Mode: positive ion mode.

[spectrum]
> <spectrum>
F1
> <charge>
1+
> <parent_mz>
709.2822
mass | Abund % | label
85.0288 | 1 | 
108.0811 | 12 | C7H10N+
124.0759 | 1 | 
146.0603 | 2 | 
180.1019 | 1 | 
212.1280 | 36 | C11H18NO3+
281.1286 | 3 | 
307.1441 | 2 | 
335.1386 | 3 | 
341.1868 | 3 | 
353.1491 | 6 | C20H21N2O4+
357.1799 | 2 | 
385.1755 | 100 | C21H25N2O5+
547.2289 | 28 | C27H35N2O10+ (C6H10O5 lost)
C33H45N2O15+; most likely C33H44N2O15 as [M+H]+. No structure assigned. (p = 0.77). tR 4.1 min.

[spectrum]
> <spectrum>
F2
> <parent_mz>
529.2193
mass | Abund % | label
144.0808 | 1 | 
165.0547 | 2 | C9H9O3+
184.0992 | 1 | 
185.1074 | 2 | 
247.1226 | 1 | 
265.0970 | 15 | C16H13N2O2+
281.1277 | 1 | 
297.1233 | 14 | C17H17N2O3+
298.1303 | 1 | 
335.1390 | 3 | C20H19N2O3+ (C7H14O6 lost)
347.1599 | 1 | 
349.1543 | 6 | C21H21N2O3+ (C6H12O6 lost)
367.1650 | 47 | C21H23N2O4+ (C6H10O5 lost)
529.2179 | 100 | C27H33N2O9+ (precursor)
Tentatively 3,4-dehydro-strictosidine, C=CC1C(OC2OC(CO)C(O)C(O)C2O)OC=C(C(=O)OC)C1CC1=NCCc2c1[nH]c1ccccc21 or a related isomer (C27H32N2O9, [M+H]+). (p = 0.52). tR 4.6 min.
Candidates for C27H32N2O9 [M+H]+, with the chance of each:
- 3,4-dehydro-strictosidine, C=CC1C(OC2OC(CO)C(O)C(O)C2O)OC=C(C(=O)OC)C1CC1=NCCc2c1[nH]c1ccccc21: 0.40
- C=CC1C(O)OC=C(C(=O)OC)C1CC1=NCCc2c1n(C1OC(CO)C(O)C(O)C1O)c1ccccc21 (in silico): 0.03
- none of these: 0.57

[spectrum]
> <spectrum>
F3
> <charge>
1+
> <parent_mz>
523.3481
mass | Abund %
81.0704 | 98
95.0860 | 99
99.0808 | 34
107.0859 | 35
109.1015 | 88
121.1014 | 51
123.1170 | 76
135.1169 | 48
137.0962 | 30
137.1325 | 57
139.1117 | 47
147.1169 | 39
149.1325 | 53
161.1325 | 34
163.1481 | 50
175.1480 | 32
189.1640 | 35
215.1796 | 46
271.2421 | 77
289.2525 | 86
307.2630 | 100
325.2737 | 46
Small ions: 163.1481 C12H19+, 161.1325 C12H17+, 149.1325 C11H17+, 147.1169 C11H15+, 139.1117 C9H15O+, 137.1325 C10H17+, 137.0962 C9H13O+, 135.1169 C10H15+, 123.1170 C9H15+, 121.1014 C9H13+, 109.1015 C8H13+, 107.0859 C8H11+, 99.0808 C6H11O+, 95.0860 C7H11+. No confident formula. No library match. tR 4.8 min.

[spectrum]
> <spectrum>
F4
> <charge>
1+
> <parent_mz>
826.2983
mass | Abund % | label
82.8776 | 1 | 
85.0287 | 1 | 
95.0495 | 2 | 
123.0443 | 4 | 
127.0390 | 2 | 
151.0390 | 50 | C8H7O3+
165.0546 | 76 | C9H9O3+
175.0380 | 1 | 
193.0494 | 22 | C10H9O4+
207.0650 | 10 | C11H11O4+
211.0601 | 39 | C10H11O5+
225.0756 | 100 | C11H13O5+
243.0862 | 56 | C11H15O6+
405.1384 | 2 | 
550.4955 | 1 | 
649.0468 | 1 | 
757.5727 | 2 | 
Tentative composition C34H52NO22+. (p = 0.66). tR 4.1 min.

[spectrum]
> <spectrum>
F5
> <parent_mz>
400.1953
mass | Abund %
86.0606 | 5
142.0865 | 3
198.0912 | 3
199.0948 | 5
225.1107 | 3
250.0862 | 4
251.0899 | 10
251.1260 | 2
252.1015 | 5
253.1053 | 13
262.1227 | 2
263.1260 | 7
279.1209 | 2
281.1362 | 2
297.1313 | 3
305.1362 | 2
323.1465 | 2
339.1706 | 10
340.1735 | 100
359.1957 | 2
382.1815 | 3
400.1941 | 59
Precursor loses C2H4O2 to 340.1735. Small ions: 86.0606 C4H8NO+. No confident formula. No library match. tR 4.1 min.

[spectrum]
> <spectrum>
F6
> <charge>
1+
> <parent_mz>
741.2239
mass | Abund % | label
71.0498 | 6 | C4H7O+
85.0289 | 10 | C4H5O2+
91.0394 | 1 | 
129.0547 | 4 | C6H9O3+
287.0549 | 100 | C15H11O6+
353.1859 | 8 | 
433.1129 | 18 | C21H21O10+
Tentatively CC1OC(Oc2c(-c3ccc(O)cc3)oc3cc(OC4OC(CO)C(O)C(O)C4OC4OC(C)C(O)C(O)C4O)cc(O)c3c2=O)C(O)C(O)C1O or a related isomer (C33H40O19, [M+H]+). (p = 0.53). tR 4.0 min.
Candidates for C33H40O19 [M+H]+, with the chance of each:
- Kaempferol-3-Glucoside-2''-Rhamnoside-7-Rhamnoside, CC1OC(Oc2cc(O)c3c(=O)c(OC4OC(CO)C(O)C(O)C4OC4OC(C)C(O)C(O)C4O)c(-c4ccc(O)cc4)oc3c2)C(O)C(O)C1O: 0.16
- CC1OC(Oc2cc(O)c3c(=O)c(OC4OC(C)C(O)C(O)C4OC4OC(CO)C(O)C(O)C4O)c(-c4ccc(O)cc4)oc3c2)C(O)C(O)C1O: 0.10
- CC1OC(Oc2c(-c3ccc(O)cc3)oc3cc(OC4OC(CO)C(O)C(O)C4OC4OC(C)C(O)C(O)C4O)cc(O)c3c2=O)C(O)C(O)C1O: 0.09
- CC1OC(Oc2cc(O)c3c(=O)c(OC4OC(C)C(OC5OC(CO)C(O)C(O)C5O)C(O)C4O)c(-c4ccc(O)cc4)oc3c2)C(O)C(O)C1O: 0.08
- none of these: 0.57

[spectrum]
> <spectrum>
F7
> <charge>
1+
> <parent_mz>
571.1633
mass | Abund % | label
167.0317 | 4 | C6H8NaO4+
203.0526 | 3 | C6H12NaO6+
391.0998 | 15 | C17H20NaO9+ (C6H12O6 lost)
409.1106 | 69 | C17H22NaO10+ (C6H10O5 lost)
553.1792 | 3 | 
571.1631 | 100 | C23H32NaO15+ (precursor)
[M+Na]+ of C23H32O15; probably Sibiricose A1, COc1cc(C=CC(=O)OCC2OC(OC3(CO)OC(CO)C(O)C3O)C(O)C(O)C2O)cc(OC)c1O or a near isomer. (p = 0.89). tR 3.6 min.
Candidates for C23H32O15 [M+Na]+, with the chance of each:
- Sibiricose A6, COc1cc(C=CC(=O)OC2C(O)C(CO)OC2(CO)OC2OC(CO)C(O)C(O)C2O)cc(OC)c1O: 0.13
- Sibiricose A1, COc1cc(C=CC(=O)OCC2OC(OC3(CO)OC(CO)C(O)C3O)C(O)C(O)C2O)cc(OC)c1O: 0.04
- none of these: 0.83

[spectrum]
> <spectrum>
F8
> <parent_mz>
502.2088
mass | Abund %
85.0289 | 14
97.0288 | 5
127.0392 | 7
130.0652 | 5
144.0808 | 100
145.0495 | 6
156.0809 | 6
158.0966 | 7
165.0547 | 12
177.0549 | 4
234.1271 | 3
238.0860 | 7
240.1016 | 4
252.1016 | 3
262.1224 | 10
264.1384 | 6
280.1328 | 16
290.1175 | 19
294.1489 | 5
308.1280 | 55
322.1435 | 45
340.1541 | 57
Small ions: 158.0966 C11H12N+, 156.0809 C11H10N+, 145.0495 C6H9O4+, 144.0808 C10H10N+, 127.0392 C6H7O3+, 97.0288 C5H5O2+, 85.0289 C4H5O2+. Tentative formulas, best first: C26H32NO9+ (100% of fragment height). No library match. tR 4.6 min.

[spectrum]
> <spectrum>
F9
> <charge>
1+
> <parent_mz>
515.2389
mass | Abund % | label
69.0342 | 1 | 
85.0290 | 3 | C4H5O2+
97.0289 | 1 | C5H5O2+
127.0387 | 1 | C6H7O3+
144.0806 | 1 | C10H10N+
145.0499 | 1 | 
156.0809 | 2 | C11H10N+
158.0963 | 6 | C11H12N+
166.0863 | 14 | C9H12NO2+
170.0965 | 5 | C12H12N+
180.1016 | 1 | C10H14NO2+
185.1065 | 1 | 
222.1286 | 1 | C16H16N+
254.1171 | 1 | C16H16NO2+
291.1486 | 2 | C19H19N2O+
293.1638 | 2 | 
321.1597 | 1 | C20H21N2O2+ (C7H14O6 lost)
323.1753 | 8 | C20H23N2O2+ (C7H12O6 lost)
335.1751 | 2 | C21H23N2O2+ (C6H12O6 lost)
337.1909 | 9 | C21H25N2O2+ (C6H10O6 lost)
353.1859 | 25 | C21H25N2O3+ (C6H10O5 lost)
515.2396 | 100 | C27H35N2O8+ (precursor)
Tentatively CC=C1CN2C3CC1C(COC1OC(CO)C(O)C(O)C1O)(C(=O)OC)C2Cc1c3[nH]c2ccccc12 or a related isomer (C27H34N2O8, [M+H]+). (p = 0.55). tR 3.8 min.
Candidates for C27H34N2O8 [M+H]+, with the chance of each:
- CC=C1CN2C3CC1C(COC1OC(CO)C(O)C(O)C1O)(C(=O)OC)C2Cc1c3[nH]c2ccccc12: 0.55
- none of these: 0.45

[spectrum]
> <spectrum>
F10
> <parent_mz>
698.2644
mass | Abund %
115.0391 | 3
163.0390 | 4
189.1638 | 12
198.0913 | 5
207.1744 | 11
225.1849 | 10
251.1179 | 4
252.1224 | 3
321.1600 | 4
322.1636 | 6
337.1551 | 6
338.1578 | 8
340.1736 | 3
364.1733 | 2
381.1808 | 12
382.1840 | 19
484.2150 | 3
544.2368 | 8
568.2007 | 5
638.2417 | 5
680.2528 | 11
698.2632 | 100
Precursor loses H2O to 680.2528. Small ions: 115.0391 C5H7O3+. No confident formula. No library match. tR 4.5 min.

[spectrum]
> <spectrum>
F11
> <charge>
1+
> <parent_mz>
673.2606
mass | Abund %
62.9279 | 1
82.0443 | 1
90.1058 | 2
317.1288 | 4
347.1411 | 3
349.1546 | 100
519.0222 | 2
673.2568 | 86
Precursor loses C12H20O10 to 349.1546. Tentative formulas, best first: C24H51O17P2+ (74% of fragment height). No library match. tR 4.4 min.

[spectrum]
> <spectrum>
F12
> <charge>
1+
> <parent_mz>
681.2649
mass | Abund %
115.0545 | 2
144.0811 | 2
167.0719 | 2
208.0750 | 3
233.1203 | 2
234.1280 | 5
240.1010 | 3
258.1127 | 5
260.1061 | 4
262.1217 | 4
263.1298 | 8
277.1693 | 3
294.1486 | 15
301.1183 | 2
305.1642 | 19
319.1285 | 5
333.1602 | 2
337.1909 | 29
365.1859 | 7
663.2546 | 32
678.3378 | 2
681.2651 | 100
Precursor loses H2O to 663.2546. Small ions: 144.0811 C10H10N+, 115.0545 C9H7+. No confident formula. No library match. tR 4.6 min.

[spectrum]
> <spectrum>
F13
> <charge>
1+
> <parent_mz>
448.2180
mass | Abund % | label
57.0343 | 4 | 
71.0498 | 45 | C4H7O+
73.0291 | 1 | 
75.0447 | 5 | C3H7O2+
83.0497 | 5 | C5H7O+
85.0290 | 100 | C4H5O2+
87.0446 | 2 | 
97.0288 | 4 | 
103.0394 | 2 | 
105.0703 | 2 | 
111.0444 | 5 | C6H7O2+
127.0391 | 9 | C6H7O3+
129.0548 | 75 | C6H9O3+
145.0496 | 12 | C6H9O4+
146.0807 | 2 | 
147.0652 | 35 | C6H11O4+
163.0600 | 5 | C6H11O5+
164.0919 | 10 | C6H14NO4+
255.0864 | 3 | 
273.0974 | 2 | 
285.1335 | 1 | 
309.1185 | 3 | 
Tentatively CC1OC(OC2C(O)C(CO)OC(OCCc3ccccc3)C2O)C(O)C(O)C1O or a related isomer (C20H30O10, [M+NH4]+). (p = 0.52). tR 4.3 min.
Candidates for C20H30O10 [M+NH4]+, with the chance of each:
- 2-Phenylethyl D-rutinoside, CC1OC(OCC2OC(OCCc3ccccc3)C(O)C(O)C2O)C(O)C(O)C1O: 0.30
- CC1OC(OC2C(O)C(CO)OC(OCCc3ccccc3)C2O)C(O)C(O)C1O: 0.05
- CC1OC(OC2C(OCCc3ccccc3)OC(CO)C(O)C2O)C(O)C(O)C1O: 0.04
- none of these: 0.61

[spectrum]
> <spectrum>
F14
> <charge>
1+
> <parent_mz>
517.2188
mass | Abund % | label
85.0289 | 5 | C4H5O2+
144.0808 | 18 | C10H10N+
151.0391 | 4 | 
250.0859 | 3 | 
251.0941 | 6 | 
268.0970 | 8 | C16H14NO3+
269.1045 | 6 | 
276.1400 | 3 | 
282.1495 | 3 | 
302.1175 | 4 | 
308.1282 | 13 | C19H18NO3+
320.1287 | 17 | C20H18NO3+ (C6H15NO6 lost)
326.1386 | 17 | C19H20NO4+ (C7H13NO5 lost)
337.1538 | 4 | 
337.1913 | 5 | C21H25N2O2+ (C5H8O7 lost)
338.1386 | 30 | C20H20NO4+ (C6H13NO5 lost)
338.1752 | 4 | C21H24NO3+ (C5H9NO6 lost)
355.1637 | 9 | 
355.2018 | 23 | C21H27N2O3+ (C5H6O6 lost)
488.1922 | 3 | 
500.1913 | 100 | C26H30NO9+ (NH3 lost)
517.2217 | 24 | C26H33N2O9+ (precursor)
[M+H]+ of C26H32N2O9; probably Strictosidinic acid, C=CC1C(OC2OC(CO)C(O)C(O)C2O)OC=C(C(=O)O)C1CC1NCCc2c1[nH]c1ccccc21 or a near isomer. (p = 0.85). tR 4.3 min.
Candidates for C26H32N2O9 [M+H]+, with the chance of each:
- Strictosidinic acid, C=CC1C(OC2OC(CO)C(O)C(O)C2O)OC=C(C(=O)O)C1CC1NCCc2c1[nH]c1ccccc21: 0.85
- none of these: 0.15

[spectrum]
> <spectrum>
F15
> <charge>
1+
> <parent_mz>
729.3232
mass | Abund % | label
85.0288 | 1 | C4H5O2+
139.0390 | 6 | C7H7O3+
183.0651 | 1 | C9H11O4+
195.0654 | 1 | C10H11O4+
323.1758 | 5 | C20H23N2O2+
339.1702 | 1 | C20H23N2O3+
341.1859 | 2 | C20H25N2O3+
348.1824 | 2 | 
349.1904 | 3 | C22H25N2O2+
355.2020 | 1 | C21H27N2O3+
367.2014 | 12 | C22H27N2O3+
369.1807 | 11 | C21H25N2O4+
447.1953 | 1 | 
481.2321 | 1 | 
517.2338 | 2 | C30H33N2O6+
529.2529 | 1 | 
531.2490 | 3 | C31H35N2O6+ (C6H14O7 lost)
535.2427 | 1 | 
549.2595 | 5 | C31H37N2O7+ (C6H12O6 lost)
567.2701 | 9 | C31H39N2O8+ (C6H10O5 lost)
711.3109 | 4 | 
729.3222 | 100 | C37H49N2O13+ (precursor)
C37H49N2O13+; most likely C37H48N2O13 as [M+H]+. No structure assigned. (p = 0.73). tR 4.5 min.

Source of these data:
Source: Hedera canariensis
Mass spectrometer: Orbitrap Fusion
Setting: botanical garden, adult live plants
Material: leaf
Study: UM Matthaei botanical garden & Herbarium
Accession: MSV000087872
